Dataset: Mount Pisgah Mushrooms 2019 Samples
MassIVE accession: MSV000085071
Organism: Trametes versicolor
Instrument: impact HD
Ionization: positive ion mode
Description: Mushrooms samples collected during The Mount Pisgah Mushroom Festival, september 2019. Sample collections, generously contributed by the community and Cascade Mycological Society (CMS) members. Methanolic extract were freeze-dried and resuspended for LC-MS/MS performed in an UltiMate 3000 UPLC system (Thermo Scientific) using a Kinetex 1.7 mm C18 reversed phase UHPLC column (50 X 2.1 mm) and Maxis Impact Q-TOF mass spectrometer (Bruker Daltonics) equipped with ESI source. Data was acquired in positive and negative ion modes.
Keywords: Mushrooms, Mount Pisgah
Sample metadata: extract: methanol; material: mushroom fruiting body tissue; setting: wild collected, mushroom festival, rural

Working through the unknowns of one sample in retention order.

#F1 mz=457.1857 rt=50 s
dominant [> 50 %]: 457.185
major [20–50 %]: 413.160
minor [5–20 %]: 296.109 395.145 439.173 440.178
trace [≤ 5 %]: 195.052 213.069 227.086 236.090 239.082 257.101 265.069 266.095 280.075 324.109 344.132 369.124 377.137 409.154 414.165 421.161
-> Losses from the precursor: H2O to 439.173. Formula: undetermined. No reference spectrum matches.

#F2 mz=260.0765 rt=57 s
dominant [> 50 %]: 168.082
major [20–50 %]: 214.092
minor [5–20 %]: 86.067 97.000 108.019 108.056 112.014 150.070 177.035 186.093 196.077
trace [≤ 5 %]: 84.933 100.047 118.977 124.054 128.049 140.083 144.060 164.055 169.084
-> Low-mass fragments fit 168.082 C12H10N+, 108.019 C4H2N3O+. Formula: undetermined. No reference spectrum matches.

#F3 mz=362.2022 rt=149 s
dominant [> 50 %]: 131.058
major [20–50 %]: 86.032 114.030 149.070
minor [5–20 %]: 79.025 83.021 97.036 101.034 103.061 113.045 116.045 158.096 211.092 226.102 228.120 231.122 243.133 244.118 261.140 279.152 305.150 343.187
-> Low-mass fragments fit 158.096 C11H12N+, 101.034 C3H5N2O2+. Formula: undetermined. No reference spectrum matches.

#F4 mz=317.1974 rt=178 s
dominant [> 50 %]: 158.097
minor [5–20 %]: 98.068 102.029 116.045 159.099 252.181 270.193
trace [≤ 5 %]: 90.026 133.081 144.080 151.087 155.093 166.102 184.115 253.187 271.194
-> Low-mass fragments fit 158.097 C11H12N+. Formula candidates: C17H25N4O2+, score 0.24. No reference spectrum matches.

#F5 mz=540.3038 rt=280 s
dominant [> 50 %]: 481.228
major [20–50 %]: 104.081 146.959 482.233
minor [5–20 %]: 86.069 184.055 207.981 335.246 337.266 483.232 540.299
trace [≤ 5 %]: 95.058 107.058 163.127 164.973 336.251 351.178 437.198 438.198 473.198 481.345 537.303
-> Losses from the precursor: C3H9N to 481.228. Low-mass fragments fit 104.081 C3H10N3O+. Formula: undetermined. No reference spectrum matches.

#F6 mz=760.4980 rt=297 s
dominant [> 50 %]: 760.497 [C37H67N7NaO8+ precursor]
minor [5–20 %]: 688.437
trace [≤ 5 %]: 660.443 689.438 703.438 [C34H60N6NaO8+ loss of C3H7N] 732.500 [C36H67N7NaO7+ loss of CO] 742.491
-> [M+Na]+ of C37H67N7O8; a weak lead is Ternatin, CCC(C)C1NC(=O)C(C(O)C(C)C)NC(=O)C(C)N(C)C(=O)C(C)N(C)C(=O)C(CC(C)C)NC(=O)C(CC(C)C)N(C)C(=O)C(C)N(C)C1=O or something close to it.
Possible structures for C37H67N7O8 [M+Na]+ (probability): Ternatin, CCC(C)C1NC(=O)C(C(O)C(C)C)NC(=O)C(C)N(C)C(=O)C(C)N(C)C(=O)C(CC(C)C)NC(=O)C(CC(C)C)N(C)C(=O)C(C)N(C)C1=O (0.58); other (0.42)

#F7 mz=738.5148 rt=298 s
dominant [> 50 %]: 411.291 413.270
major [20–50 %]: 156.081 [C11H10N+] 171.092 [C11H11N2+] 295.190 [C17H27O4+] 326.234 395.260 412.292 738.511 [C37H68N7O8+ precursor]
minor [5–20 %]: 114.029 [C3H4N3O2+] 128.083 [C5H10N3O+] 182.099 185.146 197.111 199.126 241.176 310.202 328.219 [C11H30N5O6+] 341.208 414.277 498.327 735.472
-> [M+H]+ of C37H67N7O8; a weak lead is Ternatin, CCC(C)C1NC(=O)C(C(O)C(C)C)NC(=O)C(C)N(C)C(=O)C(C)N(C)C(=O)C(CC(C)C)NC(=O)C(CC(C)C)N(C)C(=O)C(C)N(C)C1=O or something close to it.
Possible structures for C37H67N7O8 [M+H]+ (probability): Ternatin, CCC(C)C1NC(=O)C(C(O)C(C)C)NC(=O)C(C)N(C)C(=O)C(C)N(C)C(=O)C(CC(C)C)NC(=O)C(CC(C)C)N(C)C(=O)C(C)N(C)C1=O (0.60); other (0.40)

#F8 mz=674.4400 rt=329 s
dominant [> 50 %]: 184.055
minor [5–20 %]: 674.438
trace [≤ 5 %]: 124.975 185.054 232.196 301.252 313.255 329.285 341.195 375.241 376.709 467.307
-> Best ion formula, uncertain: C35H65NO9P+. This ion alone may not settle the call. Some main peaks are unassigned, so the spectrum may be mixed.
